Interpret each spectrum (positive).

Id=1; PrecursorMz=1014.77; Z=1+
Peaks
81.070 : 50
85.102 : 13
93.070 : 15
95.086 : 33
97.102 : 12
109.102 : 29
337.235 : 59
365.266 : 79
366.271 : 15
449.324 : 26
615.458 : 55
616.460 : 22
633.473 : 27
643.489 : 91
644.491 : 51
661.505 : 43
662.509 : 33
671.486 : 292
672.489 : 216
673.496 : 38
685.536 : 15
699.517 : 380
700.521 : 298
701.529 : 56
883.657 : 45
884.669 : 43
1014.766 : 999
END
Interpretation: By mass alone: 109.102 C8H13+, 95.086 C7H11+, 81.070 C6H9+. Formula: undetermined. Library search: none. RT = 588 s

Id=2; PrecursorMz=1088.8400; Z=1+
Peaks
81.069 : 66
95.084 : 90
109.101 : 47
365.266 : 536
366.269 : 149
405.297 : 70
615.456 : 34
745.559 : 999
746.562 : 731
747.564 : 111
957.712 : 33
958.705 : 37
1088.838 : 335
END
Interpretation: Ion C63H116NaO12+, likely [M+Na]+ of C63H116O12; structure open. Likely class: Glycerolipids. What was isolated is the M+1 isotope of that ion. RT = 590 s

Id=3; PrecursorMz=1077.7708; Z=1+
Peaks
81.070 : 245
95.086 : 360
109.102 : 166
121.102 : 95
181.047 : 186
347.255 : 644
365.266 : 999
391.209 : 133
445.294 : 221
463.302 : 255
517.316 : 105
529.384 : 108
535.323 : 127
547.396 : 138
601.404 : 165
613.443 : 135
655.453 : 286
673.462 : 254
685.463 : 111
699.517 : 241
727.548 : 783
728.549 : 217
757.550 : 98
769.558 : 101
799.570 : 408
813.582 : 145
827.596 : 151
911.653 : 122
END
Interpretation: By mass alone: 109.102 C8H13+, 95.086 C7H11+, 81.070 C6H9+. Formula: undetermined. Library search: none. RT = 590 s

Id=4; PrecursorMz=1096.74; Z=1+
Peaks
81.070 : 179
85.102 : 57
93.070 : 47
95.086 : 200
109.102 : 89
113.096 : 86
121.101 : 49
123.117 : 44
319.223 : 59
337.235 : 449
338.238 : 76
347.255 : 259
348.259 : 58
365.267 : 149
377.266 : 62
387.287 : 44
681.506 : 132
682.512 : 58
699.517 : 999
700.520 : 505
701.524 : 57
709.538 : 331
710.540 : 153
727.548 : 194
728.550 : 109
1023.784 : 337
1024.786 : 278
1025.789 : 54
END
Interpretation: By mass alone: 113.096 C7H13O+, 109.102 C8H13+, 95.086 C7H11+, 85.102 C6H13+, 81.070 C6H9+. Formula: undetermined. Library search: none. RT = 590 s

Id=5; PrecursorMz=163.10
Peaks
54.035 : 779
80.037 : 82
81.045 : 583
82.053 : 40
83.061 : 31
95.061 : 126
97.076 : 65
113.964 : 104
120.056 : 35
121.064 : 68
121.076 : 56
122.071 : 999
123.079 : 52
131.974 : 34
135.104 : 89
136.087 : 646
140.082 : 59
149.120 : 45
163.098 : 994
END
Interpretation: By mass alone: 121.076 C7H9N2+, 95.061 C5H7N2+, 81.045 C4H5N2+. Formula: undetermined. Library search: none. RT = 590 s

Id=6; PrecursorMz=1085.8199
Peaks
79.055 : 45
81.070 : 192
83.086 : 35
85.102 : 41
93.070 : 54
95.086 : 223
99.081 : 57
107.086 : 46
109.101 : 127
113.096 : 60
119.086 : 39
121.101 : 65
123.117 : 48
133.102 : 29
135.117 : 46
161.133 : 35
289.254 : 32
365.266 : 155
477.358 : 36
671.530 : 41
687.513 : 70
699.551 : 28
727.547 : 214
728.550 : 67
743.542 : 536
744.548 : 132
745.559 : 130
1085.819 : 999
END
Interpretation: By mass alone: 161.133 C12H17+, 133.102 C10H13+, 119.086 C9H11+, 113.096 C7H13O+, 109.101 C8H13+, 107.086 C8H11+, 99.081 C6H11O+, 95.086 C7H11+, 93.070 C7H9+, 85.102 C6H13+, 83.086 C6H11+, 81.070 C6H9+, 79.055 C6H7+. Formula: undetermined. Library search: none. RT = 592 s

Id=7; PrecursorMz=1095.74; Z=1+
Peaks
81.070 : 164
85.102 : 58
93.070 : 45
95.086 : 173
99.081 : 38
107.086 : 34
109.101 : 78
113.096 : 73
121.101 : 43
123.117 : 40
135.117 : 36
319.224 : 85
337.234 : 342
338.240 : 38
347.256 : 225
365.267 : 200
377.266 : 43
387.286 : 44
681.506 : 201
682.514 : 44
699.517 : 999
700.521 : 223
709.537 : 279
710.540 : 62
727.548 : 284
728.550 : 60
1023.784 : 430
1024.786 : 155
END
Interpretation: By mass alone: 113.096 C7H13O+, 109.101 C8H13+, 95.086 C7H11+, 85.102 C6H13+, 81.070 C6H9+. Formula: undetermined. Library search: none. RT = 588 s

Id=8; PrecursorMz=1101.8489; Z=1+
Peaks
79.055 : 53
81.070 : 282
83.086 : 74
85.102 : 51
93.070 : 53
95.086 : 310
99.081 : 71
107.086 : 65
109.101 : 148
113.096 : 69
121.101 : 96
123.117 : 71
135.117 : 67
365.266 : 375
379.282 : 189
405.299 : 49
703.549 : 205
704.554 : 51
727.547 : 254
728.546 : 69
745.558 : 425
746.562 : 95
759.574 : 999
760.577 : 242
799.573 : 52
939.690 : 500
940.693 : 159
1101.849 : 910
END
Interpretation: By mass alone: 113.096 C7H13O+, 109.101 C8H13+, 107.086 C8H11+, 99.081 C6H11O+, 95.086 C7H11+, 93.070 C7H9+, 85.102 C6H13+, 83.086 C6H11+, 81.070 C6H9+, 79.055 C6H7+. Formula: undetermined. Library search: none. RT = 591 s

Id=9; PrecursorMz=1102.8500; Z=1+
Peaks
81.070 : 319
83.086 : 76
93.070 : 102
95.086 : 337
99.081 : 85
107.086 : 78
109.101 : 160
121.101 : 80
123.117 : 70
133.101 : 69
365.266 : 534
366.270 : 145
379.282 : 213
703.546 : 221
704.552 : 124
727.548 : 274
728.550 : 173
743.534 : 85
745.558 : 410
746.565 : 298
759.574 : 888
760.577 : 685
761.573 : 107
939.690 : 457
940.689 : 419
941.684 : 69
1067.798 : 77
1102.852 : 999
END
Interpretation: By mass alone: 133.101 C10H13+, 109.101 C8H13+, 107.086 C8H11+, 99.081 C6H11O+, 95.086 C7H11+, 93.070 C7H9+, 83.086 C6H11+, 81.070 C6H9+. Formula: undetermined. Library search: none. RT = 591 s

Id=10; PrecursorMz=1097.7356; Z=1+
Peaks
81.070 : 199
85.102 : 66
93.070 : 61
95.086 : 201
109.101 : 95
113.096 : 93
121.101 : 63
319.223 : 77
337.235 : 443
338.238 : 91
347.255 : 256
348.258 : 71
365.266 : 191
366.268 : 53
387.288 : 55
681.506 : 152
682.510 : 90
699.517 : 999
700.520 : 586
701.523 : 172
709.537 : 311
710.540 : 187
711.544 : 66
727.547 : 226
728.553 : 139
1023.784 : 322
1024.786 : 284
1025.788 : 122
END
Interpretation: By mass alone: 113.096 C7H13O+, 109.101 C8H13+, 95.086 C7H11+, 93.070 C7H9+, 85.102 C6H13+, 81.070 C6H9+. Formula: undetermined. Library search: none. RT = 589 s

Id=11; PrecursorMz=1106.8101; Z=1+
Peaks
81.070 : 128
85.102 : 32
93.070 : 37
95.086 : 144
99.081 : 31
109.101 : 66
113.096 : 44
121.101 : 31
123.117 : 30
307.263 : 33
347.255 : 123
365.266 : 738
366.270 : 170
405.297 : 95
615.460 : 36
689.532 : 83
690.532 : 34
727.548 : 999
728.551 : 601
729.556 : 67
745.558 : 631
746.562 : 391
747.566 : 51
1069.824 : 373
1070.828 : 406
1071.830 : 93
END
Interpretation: By mass alone: 109.101 C8H13+, 95.086 C7H11+, 81.070 C6H9+. Formula: undetermined. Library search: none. RT = 588 s

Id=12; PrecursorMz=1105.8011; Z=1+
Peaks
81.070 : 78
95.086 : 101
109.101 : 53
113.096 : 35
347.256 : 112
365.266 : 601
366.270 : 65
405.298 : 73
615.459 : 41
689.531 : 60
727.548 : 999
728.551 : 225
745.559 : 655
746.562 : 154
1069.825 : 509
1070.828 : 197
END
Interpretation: By mass alone: 109.101 C8H13+, 95.086 C7H11+, 81.070 C6H9+. Formula: undetermined. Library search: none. RT = 591 s

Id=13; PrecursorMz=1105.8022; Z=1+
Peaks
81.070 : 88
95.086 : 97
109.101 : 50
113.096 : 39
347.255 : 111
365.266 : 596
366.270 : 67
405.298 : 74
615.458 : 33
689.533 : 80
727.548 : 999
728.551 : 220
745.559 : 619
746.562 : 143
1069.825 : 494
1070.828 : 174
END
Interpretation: By mass alone: 95.086 C7H11+, 81.070 C6H9+. Formula: undetermined. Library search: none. RT = 587 s

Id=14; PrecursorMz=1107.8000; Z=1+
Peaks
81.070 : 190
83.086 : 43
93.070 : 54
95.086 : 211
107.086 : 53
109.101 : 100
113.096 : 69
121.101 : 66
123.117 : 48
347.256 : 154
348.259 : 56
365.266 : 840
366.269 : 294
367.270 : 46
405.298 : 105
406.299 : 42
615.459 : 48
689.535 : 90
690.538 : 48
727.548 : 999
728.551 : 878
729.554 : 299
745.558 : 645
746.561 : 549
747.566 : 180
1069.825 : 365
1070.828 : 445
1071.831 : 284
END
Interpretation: By mass alone: 113.096 C7H13O+, 109.101 C8H13+, 107.086 C8H11+, 95.086 C7H11+, 93.070 C7H9+, 81.070 C6H9+. Formula: undetermined. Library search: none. RT = 588 s

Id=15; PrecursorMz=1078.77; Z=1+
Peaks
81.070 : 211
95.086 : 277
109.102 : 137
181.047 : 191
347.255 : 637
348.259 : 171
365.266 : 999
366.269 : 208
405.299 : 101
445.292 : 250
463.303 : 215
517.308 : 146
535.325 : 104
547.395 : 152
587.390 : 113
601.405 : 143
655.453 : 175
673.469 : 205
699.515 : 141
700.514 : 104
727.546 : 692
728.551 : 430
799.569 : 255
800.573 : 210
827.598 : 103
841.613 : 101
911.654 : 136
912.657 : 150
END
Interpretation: By mass alone: 109.102 C8H13+, 95.086 C7H11+, 81.070 C6H9+. Formula: undetermined. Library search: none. RT = 591 s

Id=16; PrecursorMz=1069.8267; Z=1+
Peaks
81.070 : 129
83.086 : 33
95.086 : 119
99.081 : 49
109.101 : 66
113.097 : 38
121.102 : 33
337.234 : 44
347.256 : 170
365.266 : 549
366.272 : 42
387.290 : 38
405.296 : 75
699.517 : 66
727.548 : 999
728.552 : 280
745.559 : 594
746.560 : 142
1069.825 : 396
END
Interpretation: By mass alone: 109.101 C8H13+, 95.086 C7H11+, 81.070 C6H9+. Formula: undetermined. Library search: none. RT = 590 s

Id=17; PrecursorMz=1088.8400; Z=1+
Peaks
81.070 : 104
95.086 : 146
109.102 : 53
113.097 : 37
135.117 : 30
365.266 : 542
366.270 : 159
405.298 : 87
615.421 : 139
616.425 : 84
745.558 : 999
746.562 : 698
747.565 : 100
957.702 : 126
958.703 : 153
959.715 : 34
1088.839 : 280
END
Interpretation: Ion C63H116NaO12+, likely [M+Na]+ of C63H116O12; structure open. Likely class: Glycerolipids. What was isolated is the M+1 isotope of that ion. RT = 586 s

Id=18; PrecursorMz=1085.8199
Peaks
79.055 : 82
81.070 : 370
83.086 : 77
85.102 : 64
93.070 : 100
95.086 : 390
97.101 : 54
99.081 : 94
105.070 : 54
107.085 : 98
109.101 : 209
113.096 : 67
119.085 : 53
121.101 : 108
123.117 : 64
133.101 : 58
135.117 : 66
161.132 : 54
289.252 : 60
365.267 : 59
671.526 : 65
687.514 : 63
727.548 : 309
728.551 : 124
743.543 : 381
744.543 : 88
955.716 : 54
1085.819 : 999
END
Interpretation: By mass alone: 133.101 C10H13+, 113.096 C7H13O+, 109.101 C8H13+, 107.085 C8H11+, 105.070 C8H9+, 99.081 C6H11O+, 97.101 C7H13+, 95.086 C7H11+, 93.070 C7H9+, 85.102 C6H13+, 83.086 C6H11+, 81.070 C6H9+, 79.055 C6H7+. Formula: undetermined. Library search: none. RT = 589 s

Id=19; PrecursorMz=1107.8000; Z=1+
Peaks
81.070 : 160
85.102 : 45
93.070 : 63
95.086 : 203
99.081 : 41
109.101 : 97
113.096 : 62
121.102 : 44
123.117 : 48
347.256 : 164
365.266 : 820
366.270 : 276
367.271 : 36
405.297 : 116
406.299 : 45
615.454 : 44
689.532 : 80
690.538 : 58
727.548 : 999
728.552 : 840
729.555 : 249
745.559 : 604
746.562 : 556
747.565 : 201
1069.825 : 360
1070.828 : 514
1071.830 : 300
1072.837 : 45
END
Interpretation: By mass alone: 113.096 C7H13O+, 109.101 C8H13+, 95.086 C7H11+, 93.070 C7H9+, 81.070 C6H9+. Formula: undetermined. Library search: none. RT = 592 s

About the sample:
Organism or sample type: Euphorbiaceae
Mass spectrometer: Q-Exactive Plus
Study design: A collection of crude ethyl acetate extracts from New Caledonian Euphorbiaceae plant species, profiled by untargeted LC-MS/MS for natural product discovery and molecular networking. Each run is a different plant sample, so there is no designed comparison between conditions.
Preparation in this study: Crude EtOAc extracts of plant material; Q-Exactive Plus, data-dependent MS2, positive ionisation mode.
Material: plant crude extract
Setting: New Caledonia
Method: Q-Exactive Plus, ddMS2, positive mode
Extract: ethyl acetate
Data set: New Caledonian Euphorbiaceae part1
MassIVE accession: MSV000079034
